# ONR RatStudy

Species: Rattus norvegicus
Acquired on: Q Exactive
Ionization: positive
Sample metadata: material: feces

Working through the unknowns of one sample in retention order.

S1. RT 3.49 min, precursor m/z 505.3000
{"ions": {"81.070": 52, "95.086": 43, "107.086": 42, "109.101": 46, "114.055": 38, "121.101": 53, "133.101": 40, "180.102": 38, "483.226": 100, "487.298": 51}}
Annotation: Small ions: 133.101 C10H13+, 121.101 C9H13+, 114.055 C5H8NO2+, 109.101 C8H13+, 107.086 C8H11+, 95.086 C7H11+, 81.070 C6H9+.

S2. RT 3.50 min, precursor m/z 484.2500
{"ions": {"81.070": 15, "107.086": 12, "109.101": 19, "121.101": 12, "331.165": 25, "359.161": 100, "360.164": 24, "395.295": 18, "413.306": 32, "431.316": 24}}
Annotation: Small ions: 121.101 C9H13+, 109.101 C8H13+, 107.086 C8H11+, 81.070 C6H9+.

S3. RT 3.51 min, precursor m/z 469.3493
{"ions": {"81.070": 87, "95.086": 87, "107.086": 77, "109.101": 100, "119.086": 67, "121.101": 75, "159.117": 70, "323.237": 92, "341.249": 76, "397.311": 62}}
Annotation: Best ion formula, uncertain: C27H49O6+. This scan alone may not settle the call. Estimated probability 0.69.
Annotated peaks: 397.311 C27H41O2+ (loss of H8O4); 159.117 C12H15+; 121.101 C9H13+; 119.086 C9H11+; 109.101 C8H13+; 107.086 C8H11+; 95.086 C7H11+; 81.070 C6H9+

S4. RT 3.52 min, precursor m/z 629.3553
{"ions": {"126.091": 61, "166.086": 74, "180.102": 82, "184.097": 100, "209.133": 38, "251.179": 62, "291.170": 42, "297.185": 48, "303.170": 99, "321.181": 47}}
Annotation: Best ion formula, uncertain: C33H49N4O8+. This ion alone may not settle the call. Estimated probability 0.67.
Annotated peaks: 321.181 C17H25N2O4+; 303.170 C17H23N2O3+; 297.185 C20H25O2+; 291.170 C16H23N2O3+; 251.179 C19H23+; 209.133 C16H17+; 184.097 C9H14NO3+; 180.102 C10H14NO2+; 166.086 C9H12NO2+; 126.091 C7H12NO+

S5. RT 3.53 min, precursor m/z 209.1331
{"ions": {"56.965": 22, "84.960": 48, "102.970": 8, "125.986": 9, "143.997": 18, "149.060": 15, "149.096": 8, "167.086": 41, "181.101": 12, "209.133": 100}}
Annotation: Reads as calcium adduct ion (CaC10H21N2+). Estimated probability 0.56.

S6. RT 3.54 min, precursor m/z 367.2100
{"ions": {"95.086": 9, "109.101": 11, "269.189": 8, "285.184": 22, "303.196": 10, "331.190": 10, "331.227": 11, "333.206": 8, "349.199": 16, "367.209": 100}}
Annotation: C20H31O6+; most likely C20H30O6 as [M+H]+. No structure assigned. This scan alone may not settle the call. Estimated probability 0.71.
Annotated peaks: 367.209 C20H31O6+ (precursor); 349.199 C20H29O5+ (loss of H2O); 331.190 C20H27O4+ (loss of 2 H2O); 303.196 C19H27O3+ (loss of CH2O2 + H2O); 285.184 C19H25O2+ (loss of CH6O4); 269.189 C19H25O+ (loss of CH6O5); 109.101 C8H13+; 95.086 C7H11+

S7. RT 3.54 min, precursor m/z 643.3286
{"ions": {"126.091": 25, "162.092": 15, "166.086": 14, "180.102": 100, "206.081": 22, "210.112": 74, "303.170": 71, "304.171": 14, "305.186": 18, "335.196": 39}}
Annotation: Unknown.

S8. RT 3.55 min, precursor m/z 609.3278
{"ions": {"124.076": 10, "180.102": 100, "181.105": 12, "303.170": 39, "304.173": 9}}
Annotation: Best ion formula, uncertain: C33H45N4O7+. Likely class: Tetrapyrroles and derivatives. Estimated probability 0.87.
Annotated peaks: 303.170 C17H23N2O3+; 180.102 C10H14NO2+; 124.076 C7H10NO+

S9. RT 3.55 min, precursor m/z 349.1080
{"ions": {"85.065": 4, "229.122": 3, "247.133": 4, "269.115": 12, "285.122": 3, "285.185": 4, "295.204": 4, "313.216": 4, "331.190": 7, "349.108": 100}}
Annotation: C16H22NaO5S+; most likely C16H22O5S as [M+Na]+. No structure assigned. This scan alone may not settle the call. Estimated probability 0.87.
Annotated peaks: 349.108 C16H22NaO5S+ (precursor); 269.115 C15H18NaO3+ (loss of CH4O2S); 247.133 C15H19O3+; 85.065 C5H9O+

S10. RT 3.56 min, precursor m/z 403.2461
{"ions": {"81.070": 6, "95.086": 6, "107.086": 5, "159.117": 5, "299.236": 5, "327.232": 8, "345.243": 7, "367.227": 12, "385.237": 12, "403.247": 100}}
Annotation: The ion is C24H35O5+. This scan alone may not settle the call. Estimated probability 0.96.
Annotated peaks: 403.247 C24H35O5+ (precursor); 385.237 C24H33O4+ (loss of H2O); 367.227 C24H31O3+ (loss of 2 H2O); 345.243 C22H33O3+ (loss of C2H2O2); 327.232 C22H31O2+ (loss of C2H4O3); 299.236 C21H31O+; 159.117 C12H15+; 107.086 C8H11+; 95.086 C7H11+; 81.070 C6H9+

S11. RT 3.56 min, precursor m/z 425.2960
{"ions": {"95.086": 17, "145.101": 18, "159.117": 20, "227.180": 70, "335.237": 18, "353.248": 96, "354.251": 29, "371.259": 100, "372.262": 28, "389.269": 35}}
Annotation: Small ions: 159.117 C12H15+, 145.101 C11H13+, 95.086 C7H11+.

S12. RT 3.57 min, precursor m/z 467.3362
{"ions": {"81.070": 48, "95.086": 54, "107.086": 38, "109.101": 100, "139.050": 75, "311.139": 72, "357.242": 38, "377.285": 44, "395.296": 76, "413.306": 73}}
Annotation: Best ion formula, uncertain: C27H47O6+. Estimated probability 0.50.
Annotated peaks: 413.306 C27H41O3+ (loss of 3 H2O); 395.296 C27H39O2+ (loss of H8O4); 377.285 C27H37O+ (loss of H10O5); 109.101 C8H13+; 107.086 C8H11+; 95.086 C7H11+; 81.070 C6H9+

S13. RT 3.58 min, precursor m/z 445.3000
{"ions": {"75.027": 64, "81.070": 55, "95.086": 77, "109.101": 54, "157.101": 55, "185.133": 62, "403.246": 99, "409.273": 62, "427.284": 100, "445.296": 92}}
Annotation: Small ions: 157.101 C12H13+, 109.101 C8H13+, 95.086 C7H11+, 81.070 C6H9+.

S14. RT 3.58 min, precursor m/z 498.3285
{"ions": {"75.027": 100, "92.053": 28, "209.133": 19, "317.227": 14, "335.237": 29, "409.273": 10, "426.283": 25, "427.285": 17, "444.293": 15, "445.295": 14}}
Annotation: Unassigned.

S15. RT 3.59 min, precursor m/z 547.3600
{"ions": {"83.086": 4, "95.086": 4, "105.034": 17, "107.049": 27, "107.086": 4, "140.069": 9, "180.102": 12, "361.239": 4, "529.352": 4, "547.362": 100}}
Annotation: C30H52NaO7+; most likely C30H52O7 as [M+Na]+. No structure assigned. Estimated probability 0.82.
Annotated peaks: 547.362 C30H52NaO7+ (precursor); 529.352 C30H50NaO6+ (loss of H2O); 361.239 C22H33O4+; 107.086 C8H11+; 107.049 C7H7O+; 105.034 C7H5O+; 95.086 C7H11+; 83.086 C6H11+

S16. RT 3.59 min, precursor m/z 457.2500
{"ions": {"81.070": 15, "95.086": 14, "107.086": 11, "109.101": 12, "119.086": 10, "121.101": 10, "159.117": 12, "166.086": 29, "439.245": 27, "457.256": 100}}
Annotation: Small ions: 159.117 C12H15+, 121.101 C9H13+, 119.086 C9H11+, 109.101 C8H13+, 107.086 C8H11+, 95.086 C7H11+, 81.070 C6H9+.

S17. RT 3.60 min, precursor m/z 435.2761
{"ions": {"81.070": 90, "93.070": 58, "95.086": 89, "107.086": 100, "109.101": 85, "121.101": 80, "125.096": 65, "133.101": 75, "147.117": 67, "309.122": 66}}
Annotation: The ion is C25H39O6+. This scan alone may not settle the call. Estimated probability 0.94.
Annotated peaks: 147.117 C11H15+; 133.101 C10H13+; 125.096 C8H13O+; 121.101 C9H13+; 109.101 C8H13+; 107.086 C8H11+; 95.086 C7H11+; 93.070 C7H9+; 81.070 C6H9+

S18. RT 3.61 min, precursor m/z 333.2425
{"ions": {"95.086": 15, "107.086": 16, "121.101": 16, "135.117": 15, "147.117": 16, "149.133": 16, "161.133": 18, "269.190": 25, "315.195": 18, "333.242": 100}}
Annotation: C21H33O3+; most likely C21H32O3 as [M+H]+. No structure assigned. Likely class: Steroids and steroid derivatives. Estimated probability 0.79.
Annotated peaks: 333.242 C21H33O3+ (precursor); 269.190 C19H25O+ (loss of C2H8O2); 161.133 C12H17+; 149.133 C11H17+; 147.117 C11H15+; 135.117 C10H15+; 121.101 C9H13+; 107.086 C8H11+; 95.086 C7H11+
Ranked candidates for C21H32O3 [M+H]+: Alfaxalone, CC(=O)C1CCC2C3CCC4CC(O)CCC4(C)C3C(=O)CC12C (9%); CC(=O)C1=CC(O)C2C3CCC4CC(O)CCC4(C)C3CCC12C (4%); none of these (87%)

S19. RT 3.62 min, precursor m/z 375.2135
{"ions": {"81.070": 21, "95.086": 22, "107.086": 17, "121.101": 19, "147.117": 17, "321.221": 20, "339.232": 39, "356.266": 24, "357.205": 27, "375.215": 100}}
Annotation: C20H32NaO5+; most likely C20H32O5 as [M+Na]+. No structure assigned. This scan alone may not settle the call. Estimated probability 0.70.
Annotated peaks: 375.215 C20H32NaO5+ (precursor); 357.205 C20H30NaO4+ (loss of H2O); 147.117 C11H15+; 121.101 C9H13+; 107.086 C8H11+; 95.086 C7H11+; 81.070 C6H9+

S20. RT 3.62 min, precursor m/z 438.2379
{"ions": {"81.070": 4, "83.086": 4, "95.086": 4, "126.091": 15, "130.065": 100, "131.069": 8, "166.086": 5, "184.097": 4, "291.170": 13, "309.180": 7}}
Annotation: C25H32N3O4+; most likely C25H31N3O4 as [M+H]+. No structure assigned. Estimated probability 0.73.
Annotated peaks: 309.180 C16H25N2O4+; 291.170 C16H23N2O3+; 166.086 C9H12NO2+; 130.065 C9H8N+; 126.091 C7H12NO+; 95.086 C7H11+; 83.086 C6H11+

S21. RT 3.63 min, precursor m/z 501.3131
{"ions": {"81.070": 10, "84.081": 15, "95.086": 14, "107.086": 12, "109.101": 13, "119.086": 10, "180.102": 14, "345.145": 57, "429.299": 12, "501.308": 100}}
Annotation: Small ions: 119.086 C9H11+, 109.101 C8H13+, 107.086 C8H11+, 95.086 C7H11+, 84.081 C5H10N+, 81.070 C6H9+. Often a marker: 84.081 (lysine or pipecolate immonium); isomers are possible.

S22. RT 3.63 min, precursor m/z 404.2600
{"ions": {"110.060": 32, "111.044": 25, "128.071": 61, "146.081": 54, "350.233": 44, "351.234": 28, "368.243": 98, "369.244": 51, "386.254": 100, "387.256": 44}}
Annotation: Small ions: 146.081 C6H12NO3+.

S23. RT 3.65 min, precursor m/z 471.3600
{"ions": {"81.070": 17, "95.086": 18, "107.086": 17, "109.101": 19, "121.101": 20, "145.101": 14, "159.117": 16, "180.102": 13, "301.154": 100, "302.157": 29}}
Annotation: Small ions: 159.117 C12H15+, 145.101 C11H13+, 121.101 C9H13+, 109.101 C8H13+, 107.086 C8H11+, 95.086 C7H11+, 81.070 C6H9+. Candidate ion formulas, none certain: C29H47N2O3+ (score 0.09, explains 94%).

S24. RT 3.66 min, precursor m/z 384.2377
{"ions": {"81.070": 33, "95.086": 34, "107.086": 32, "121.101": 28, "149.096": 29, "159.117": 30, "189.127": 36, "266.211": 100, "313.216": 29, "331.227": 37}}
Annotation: Best ion formula, uncertain: C20H34NO6+. This scan alone may not settle the call. Estimated probability 0.75.
Annotated peaks: 266.211 C16H28NO2+; 189.127 C13H17O+; 159.117 C12H15+; 149.096 C10H13O+; 121.101 C9H13+; 107.086 C8H11+; 95.086 C7H11+; 81.070 C6H9+

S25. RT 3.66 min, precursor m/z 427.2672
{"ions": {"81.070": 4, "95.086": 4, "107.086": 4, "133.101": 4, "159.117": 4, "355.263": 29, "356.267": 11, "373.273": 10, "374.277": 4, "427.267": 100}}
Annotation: The ion is C21H40NaO7+. This ion alone may not settle the call.

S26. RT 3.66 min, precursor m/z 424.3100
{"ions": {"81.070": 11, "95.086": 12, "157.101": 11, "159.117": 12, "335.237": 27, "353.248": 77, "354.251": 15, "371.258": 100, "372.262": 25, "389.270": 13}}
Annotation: Small ions: 159.117 C12H15+, 157.101 C12H13+, 95.086 C7H11+, 81.070 C6H9+.

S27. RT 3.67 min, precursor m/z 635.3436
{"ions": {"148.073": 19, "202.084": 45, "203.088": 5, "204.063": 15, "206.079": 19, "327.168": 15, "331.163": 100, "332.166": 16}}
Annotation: Best ion formula, uncertain: C33H48N4NaO7+. This ion alone may not settle the call. Estimated probability 0.52.
Annotated peaks: 206.079 C9H13NNaO3+; 204.063 C9H11NNaO3+; 202.084 C10H13NNaO2+; 148.073 C7H11NNaO+

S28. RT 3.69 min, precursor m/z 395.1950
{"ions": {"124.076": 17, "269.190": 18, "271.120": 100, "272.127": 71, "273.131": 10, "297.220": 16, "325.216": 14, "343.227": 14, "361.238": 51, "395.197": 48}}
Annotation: Best ion formula, uncertain: C23H27N2O4+. This scan alone may not settle the call. Estimated probability 0.77.
Annotated peaks: 395.197 C23H27N2O4+ (precursor); 272.127 C16H18NO3+; 271.120 C16H17NO3+•; 269.190 C19H25O+; 124.076 C7H10NO+

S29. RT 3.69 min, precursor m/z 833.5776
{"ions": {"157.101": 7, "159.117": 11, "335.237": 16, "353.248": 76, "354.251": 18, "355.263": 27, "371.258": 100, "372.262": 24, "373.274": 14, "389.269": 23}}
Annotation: Small ions: 159.117 C12H15+, 157.101 C12H13+.

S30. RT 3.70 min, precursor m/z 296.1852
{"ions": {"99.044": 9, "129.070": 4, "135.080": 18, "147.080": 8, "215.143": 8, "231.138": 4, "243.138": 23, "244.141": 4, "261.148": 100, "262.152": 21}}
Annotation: Best ion formula, uncertain: C16H26NO4+. Estimated probability 0.52.
Annotated peaks: 261.148 C16H21O3+ (loss of H2O + NH3); 243.138 C16H19O2+ (loss of 2 H2O + NH3); 215.143 C15H19O+ (loss of CH7NO3); 147.080 C10H11O+; 135.080 C9H11O+; 129.070 C10H9+; 99.044 C5H7O2+
